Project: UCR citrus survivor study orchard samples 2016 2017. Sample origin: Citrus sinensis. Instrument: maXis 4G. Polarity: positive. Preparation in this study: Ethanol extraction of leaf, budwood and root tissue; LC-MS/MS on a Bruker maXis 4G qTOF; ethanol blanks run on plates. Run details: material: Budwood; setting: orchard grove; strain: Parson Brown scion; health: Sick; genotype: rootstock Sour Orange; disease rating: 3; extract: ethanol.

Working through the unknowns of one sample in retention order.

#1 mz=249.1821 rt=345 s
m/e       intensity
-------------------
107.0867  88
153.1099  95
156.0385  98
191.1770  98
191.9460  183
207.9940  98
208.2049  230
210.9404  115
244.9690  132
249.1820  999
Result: Formula: undetermined. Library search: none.

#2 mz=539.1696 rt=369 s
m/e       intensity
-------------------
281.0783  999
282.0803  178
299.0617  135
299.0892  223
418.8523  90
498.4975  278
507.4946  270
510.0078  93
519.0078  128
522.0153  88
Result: Ion formula probably C30H28NaO8+. Confidence 0.56.

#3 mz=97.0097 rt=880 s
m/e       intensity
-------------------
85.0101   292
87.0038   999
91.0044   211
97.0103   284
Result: Ion formula probably C2H3F2O2+.

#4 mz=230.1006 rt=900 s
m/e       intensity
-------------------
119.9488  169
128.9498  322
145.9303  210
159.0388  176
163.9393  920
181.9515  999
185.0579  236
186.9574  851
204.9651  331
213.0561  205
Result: Formula: undetermined. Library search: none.
